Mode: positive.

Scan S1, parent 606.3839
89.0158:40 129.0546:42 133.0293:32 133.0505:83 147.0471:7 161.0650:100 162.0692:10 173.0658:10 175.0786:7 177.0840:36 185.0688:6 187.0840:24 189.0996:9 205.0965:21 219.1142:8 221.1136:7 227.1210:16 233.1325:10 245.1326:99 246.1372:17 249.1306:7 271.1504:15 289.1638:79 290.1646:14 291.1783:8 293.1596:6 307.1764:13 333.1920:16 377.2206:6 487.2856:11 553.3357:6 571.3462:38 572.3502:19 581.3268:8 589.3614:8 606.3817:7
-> Neutral losses: H2O + NH3 to 571.3462. Low-mass fragments fit 133.0505 C6H5N4+, 129.0546 C6H9O3+. tR 2.9 min.

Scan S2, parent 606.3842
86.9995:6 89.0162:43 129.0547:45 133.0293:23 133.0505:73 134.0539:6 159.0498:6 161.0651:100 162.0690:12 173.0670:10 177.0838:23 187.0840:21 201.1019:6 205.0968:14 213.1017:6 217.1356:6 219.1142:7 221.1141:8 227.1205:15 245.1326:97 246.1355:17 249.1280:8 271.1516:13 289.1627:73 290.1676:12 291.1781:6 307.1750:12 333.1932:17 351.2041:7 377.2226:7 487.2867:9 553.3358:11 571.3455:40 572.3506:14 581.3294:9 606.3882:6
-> Neutral losses: H2O + NH3 to 571.3455. Low-mass fragments fit 133.0505 C6H5N4+, 129.0547 C6H9O3+. tR 2.9 min.

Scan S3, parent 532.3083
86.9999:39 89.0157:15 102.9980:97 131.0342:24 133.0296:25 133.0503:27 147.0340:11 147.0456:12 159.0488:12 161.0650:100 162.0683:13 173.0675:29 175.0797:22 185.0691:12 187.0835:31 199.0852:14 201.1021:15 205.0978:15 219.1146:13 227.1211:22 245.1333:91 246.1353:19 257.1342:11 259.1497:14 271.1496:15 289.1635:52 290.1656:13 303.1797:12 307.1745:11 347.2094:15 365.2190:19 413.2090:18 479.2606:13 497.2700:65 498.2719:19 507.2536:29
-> Neutral losses: H2O + NH3 to 497.2700. Low-mass fragments fit 131.0342 C5H7O4+. tR 2.9 min.

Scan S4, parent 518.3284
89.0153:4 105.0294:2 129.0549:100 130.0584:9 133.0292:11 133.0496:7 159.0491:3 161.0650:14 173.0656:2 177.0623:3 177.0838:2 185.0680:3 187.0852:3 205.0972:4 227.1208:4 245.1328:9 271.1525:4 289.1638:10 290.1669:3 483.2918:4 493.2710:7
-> Low-mass fragments fit 133.0496 C5H9O4+, 129.0549 C6H9O3+. tR 2.9 min.

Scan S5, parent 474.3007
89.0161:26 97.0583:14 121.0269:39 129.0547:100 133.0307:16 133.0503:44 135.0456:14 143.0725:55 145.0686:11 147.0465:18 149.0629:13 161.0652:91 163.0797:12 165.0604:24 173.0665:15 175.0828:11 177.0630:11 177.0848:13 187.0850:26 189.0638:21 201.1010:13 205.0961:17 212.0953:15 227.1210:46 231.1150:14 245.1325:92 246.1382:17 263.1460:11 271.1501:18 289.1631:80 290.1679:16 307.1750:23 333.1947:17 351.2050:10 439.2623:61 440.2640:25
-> Neutral losses: H2O + NH3 to 439.2623. Low-mass fragments fit 129.0547 C6H9O3+. tR 2.9 min.

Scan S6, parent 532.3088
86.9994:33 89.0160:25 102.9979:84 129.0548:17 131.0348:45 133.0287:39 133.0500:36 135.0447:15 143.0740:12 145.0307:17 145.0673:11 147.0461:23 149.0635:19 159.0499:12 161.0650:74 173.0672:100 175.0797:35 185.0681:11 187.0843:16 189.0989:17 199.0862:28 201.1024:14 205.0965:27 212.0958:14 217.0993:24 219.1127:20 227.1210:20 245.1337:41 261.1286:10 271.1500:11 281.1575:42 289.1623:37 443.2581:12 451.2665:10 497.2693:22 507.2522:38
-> Low-mass fragments fit 133.0500 C5H9O4+, 129.0548 C6H9O3+. tR 2.9 min.

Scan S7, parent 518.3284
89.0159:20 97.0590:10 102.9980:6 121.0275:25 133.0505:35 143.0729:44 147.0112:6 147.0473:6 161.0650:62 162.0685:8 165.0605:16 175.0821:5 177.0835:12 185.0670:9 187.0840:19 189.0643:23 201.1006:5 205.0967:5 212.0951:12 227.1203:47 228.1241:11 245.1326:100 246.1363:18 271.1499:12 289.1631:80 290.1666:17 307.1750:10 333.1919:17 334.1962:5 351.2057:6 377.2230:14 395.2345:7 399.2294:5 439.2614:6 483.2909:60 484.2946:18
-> Neutral losses: H2O + NH3 to 483.2909. Low-mass fragments fit 133.0505 C6H5N4+. tR 2.9 min.

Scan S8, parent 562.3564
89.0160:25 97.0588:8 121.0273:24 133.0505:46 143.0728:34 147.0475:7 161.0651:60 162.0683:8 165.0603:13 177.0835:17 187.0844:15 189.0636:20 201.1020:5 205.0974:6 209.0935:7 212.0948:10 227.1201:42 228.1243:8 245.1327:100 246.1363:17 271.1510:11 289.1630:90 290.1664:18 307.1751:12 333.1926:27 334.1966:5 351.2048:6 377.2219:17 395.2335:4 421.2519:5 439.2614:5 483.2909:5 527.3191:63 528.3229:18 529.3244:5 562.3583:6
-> Neutral losses: H2O + NH3 to 527.3191. Low-mass fragments fit 133.0505 C6H5N4+. tR 3.0 min.

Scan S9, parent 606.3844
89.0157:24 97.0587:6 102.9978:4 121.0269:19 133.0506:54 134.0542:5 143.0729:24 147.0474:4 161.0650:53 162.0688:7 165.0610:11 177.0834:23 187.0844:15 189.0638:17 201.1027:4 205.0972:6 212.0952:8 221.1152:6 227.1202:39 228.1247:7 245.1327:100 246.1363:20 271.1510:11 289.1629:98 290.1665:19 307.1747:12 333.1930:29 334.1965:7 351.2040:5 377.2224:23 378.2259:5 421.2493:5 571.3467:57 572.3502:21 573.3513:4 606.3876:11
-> Neutral losses: H2O + NH3 to 571.3467. Low-mass fragments fit 133.0506 C6H5N4+. tR 3.0 min.

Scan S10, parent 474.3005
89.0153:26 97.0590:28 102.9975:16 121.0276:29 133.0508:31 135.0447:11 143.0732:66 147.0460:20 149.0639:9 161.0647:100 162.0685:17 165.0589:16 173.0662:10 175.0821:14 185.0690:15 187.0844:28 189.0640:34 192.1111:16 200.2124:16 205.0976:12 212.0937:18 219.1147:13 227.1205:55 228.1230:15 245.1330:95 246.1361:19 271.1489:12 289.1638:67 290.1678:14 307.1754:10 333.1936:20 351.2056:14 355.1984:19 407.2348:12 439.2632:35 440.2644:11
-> Neutral losses: H2O + NH3 to 439.2632. Low-mass fragments fit 133.0508 C6H5N4+. tR 3.0 min.

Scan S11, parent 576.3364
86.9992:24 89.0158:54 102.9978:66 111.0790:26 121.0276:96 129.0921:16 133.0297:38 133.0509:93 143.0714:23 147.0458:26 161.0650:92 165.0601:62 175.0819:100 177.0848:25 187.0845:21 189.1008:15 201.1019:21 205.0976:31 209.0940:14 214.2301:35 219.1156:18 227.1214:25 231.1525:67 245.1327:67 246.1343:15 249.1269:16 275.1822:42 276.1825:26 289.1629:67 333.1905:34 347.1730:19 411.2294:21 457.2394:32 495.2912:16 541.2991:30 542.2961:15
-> Neutral losses: H2O + NH3 to 541.2991. Low-mass fragments fit 133.0509 C6H5N4+. tR 3.0 min.

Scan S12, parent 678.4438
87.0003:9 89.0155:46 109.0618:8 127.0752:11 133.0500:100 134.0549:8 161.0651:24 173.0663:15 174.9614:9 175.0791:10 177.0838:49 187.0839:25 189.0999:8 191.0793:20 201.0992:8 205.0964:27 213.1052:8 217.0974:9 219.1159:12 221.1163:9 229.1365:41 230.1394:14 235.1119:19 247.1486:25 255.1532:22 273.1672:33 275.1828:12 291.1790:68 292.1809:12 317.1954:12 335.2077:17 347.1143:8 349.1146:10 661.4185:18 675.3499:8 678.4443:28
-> Low-mass fragments fit 133.0500 C5H9O4+, 127.0752 C7H11O2+. tR 3.2 min.

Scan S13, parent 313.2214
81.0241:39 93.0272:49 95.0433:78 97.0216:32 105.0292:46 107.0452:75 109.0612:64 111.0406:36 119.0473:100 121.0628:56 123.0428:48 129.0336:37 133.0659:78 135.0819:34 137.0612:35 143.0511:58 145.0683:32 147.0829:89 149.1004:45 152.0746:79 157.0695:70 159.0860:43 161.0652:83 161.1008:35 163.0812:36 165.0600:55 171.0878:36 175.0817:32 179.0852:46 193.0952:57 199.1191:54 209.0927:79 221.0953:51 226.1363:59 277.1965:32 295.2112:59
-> Neutral losses: H2O to 295.2112. tR 3.3 min.

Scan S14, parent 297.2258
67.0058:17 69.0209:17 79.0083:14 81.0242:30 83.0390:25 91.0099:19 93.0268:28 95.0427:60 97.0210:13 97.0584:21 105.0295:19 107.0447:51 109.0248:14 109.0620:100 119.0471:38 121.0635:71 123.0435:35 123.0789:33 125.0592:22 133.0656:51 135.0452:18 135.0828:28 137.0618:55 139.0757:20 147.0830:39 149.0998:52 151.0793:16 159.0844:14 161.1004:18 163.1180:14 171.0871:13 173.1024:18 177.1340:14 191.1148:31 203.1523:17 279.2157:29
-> Neutral losses: H2O to 279.2157. tR 3.4 min.

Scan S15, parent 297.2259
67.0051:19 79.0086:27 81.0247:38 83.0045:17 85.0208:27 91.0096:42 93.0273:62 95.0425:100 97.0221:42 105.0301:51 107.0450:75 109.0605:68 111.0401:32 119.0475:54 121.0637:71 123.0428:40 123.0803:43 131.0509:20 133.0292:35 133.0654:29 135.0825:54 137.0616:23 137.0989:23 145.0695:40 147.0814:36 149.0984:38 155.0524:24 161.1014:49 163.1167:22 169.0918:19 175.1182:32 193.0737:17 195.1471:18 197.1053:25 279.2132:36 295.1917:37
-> Low-mass fragments fit 123.0803 C8H11O+. tR 3.6 min.

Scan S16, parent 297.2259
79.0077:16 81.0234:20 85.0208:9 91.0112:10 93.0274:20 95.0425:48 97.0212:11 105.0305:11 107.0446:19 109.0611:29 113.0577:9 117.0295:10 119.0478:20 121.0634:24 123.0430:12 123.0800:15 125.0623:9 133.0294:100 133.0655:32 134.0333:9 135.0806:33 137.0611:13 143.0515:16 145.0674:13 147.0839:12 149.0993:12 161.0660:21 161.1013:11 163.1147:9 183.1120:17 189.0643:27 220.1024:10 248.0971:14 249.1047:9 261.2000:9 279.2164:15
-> Low-mass fragments fit 123.0800 C8H11O+. tR 3.6 min.

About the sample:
Sample origin: Pseudo-nitzschia multistriata
Mass spectrometer: impact HD
Preparation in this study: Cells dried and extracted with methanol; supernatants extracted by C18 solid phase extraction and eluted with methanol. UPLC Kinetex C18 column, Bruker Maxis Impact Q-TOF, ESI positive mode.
Study design: and exo-metabolomes of different Pseudo-nitzschia multistriata diatom strains were profiled by LC-MS/MS. Cell pellets (endometabolome) and culture medium extracts (exometabolome) from many strains were analysed, together with medium blanks and QC runs.
Material: culture supernatant (exometabolome)
Extract: methanol; C18 solid phase extraction
Dataset: Pseudo-nitzschia multistriata
